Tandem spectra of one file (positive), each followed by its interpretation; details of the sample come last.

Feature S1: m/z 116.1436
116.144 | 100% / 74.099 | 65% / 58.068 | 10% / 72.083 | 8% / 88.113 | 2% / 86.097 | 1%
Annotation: Ion formula probably C7H18N+. This scan alone may not settle the call. RT 673 s.

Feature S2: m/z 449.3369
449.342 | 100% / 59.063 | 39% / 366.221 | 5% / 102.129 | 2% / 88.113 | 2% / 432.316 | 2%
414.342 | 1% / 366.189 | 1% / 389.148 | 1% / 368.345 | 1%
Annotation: By mass alone: 102.129 C6H16N+, 88.113 C5H14N+. Formula: undetermined. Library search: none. RT 733 s.

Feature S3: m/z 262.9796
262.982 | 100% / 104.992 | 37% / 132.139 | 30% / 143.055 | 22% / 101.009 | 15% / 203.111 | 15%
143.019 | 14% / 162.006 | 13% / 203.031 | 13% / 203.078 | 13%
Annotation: Formula: undetermined. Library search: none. RT 878 s.

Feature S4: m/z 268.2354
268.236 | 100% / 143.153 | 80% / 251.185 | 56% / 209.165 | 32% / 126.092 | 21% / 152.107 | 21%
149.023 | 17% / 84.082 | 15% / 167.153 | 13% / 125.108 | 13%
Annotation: By mass alone: 143.153 C8H19N2+. Formula: undetermined. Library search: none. RT 809 s.

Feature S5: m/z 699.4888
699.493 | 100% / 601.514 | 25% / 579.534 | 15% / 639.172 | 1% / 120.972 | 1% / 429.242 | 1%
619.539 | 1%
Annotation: Ion C37H73NaO8P+, likely [M+Na]+ of C37H73O8P; structure open. Class: Glycerophospholipids. This scan alone may not settle the call. RT 726 s.
Assigned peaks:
699.493 C37H73NaO8P+ (precursor)
601.514 C37H70NaO4+ (loss of H3PO4)
579.534 C35H72NaO4+

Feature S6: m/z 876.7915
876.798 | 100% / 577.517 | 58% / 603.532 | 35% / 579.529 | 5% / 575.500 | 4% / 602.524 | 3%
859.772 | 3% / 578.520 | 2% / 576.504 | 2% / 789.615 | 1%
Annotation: Ion formula probably C55H104NO6+. RT 748 s.

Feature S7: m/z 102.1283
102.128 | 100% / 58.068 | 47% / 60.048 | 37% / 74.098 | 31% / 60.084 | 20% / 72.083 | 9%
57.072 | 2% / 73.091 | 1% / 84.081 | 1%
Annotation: Ion formula probably C6H16N+. Much of the strong signal is not assigned to this ion. RT 681 s.

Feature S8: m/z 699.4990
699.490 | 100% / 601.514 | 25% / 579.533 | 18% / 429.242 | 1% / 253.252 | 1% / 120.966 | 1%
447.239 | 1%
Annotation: Tentative formulas, best first: C38H71N2O7S+ (93% of fragment height). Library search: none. RT 964 s.

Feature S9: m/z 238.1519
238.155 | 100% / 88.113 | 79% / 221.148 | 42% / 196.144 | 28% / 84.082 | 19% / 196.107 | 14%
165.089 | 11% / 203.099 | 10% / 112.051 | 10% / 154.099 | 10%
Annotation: By mass alone: 88.113 C5H14N+. Formula: undetermined. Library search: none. RT 762 s.

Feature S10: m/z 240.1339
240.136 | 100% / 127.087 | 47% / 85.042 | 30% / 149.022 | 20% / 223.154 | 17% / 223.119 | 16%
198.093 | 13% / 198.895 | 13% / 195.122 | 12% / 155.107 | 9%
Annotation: By mass alone: 127.087 C6H11N2O+. Formula: undetermined. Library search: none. RT 1077 s.

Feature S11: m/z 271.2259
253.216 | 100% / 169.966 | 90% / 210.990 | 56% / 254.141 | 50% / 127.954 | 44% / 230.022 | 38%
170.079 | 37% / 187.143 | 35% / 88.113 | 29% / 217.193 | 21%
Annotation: Precursor loses H2O to 253.216, 3 H2O to 217.193. Formula: undetermined. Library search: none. RT 856 s.

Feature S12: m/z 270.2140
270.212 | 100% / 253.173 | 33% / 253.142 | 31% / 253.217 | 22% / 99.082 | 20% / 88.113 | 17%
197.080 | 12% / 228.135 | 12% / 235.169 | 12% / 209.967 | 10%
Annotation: Formula: undetermined. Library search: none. RT 818 s.

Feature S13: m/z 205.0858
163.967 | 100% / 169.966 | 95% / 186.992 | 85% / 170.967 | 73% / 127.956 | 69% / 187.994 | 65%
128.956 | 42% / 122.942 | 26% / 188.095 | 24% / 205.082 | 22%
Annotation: Ion formula probably C12H13O3+. The call may need more than this one scan. Much of the strong signal is not assigned to this ion. RT 1032 s.

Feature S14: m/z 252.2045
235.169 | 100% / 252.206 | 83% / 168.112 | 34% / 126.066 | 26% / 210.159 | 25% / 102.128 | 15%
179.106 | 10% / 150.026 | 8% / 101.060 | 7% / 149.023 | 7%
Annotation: By mass alone: 168.112 C8H14N3O+, 102.128 C6H16N+. Formula: undetermined. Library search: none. RT 869 s.

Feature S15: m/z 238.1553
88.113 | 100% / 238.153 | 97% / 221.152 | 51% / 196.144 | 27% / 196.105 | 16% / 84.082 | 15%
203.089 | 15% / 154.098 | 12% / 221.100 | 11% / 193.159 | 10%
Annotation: Ion formula probably C12H20N3O2+. Another ion of the same compound would help confirm this. RT 927 s.

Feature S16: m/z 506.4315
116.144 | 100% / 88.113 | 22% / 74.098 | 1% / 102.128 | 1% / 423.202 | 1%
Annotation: By mass alone: 116.144 C7H18N+. Tentative formulas, best first: C28H61NO4P+ (62% of fragment height); C30H56N3O3+ (62% of fragment height). The first would be C28H60NO4P as [M+H]+. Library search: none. RT 897 s.

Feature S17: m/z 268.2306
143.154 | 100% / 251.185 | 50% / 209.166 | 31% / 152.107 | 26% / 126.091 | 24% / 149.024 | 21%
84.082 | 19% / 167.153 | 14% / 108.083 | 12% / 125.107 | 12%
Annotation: Formula: undetermined. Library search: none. RT 791 s.

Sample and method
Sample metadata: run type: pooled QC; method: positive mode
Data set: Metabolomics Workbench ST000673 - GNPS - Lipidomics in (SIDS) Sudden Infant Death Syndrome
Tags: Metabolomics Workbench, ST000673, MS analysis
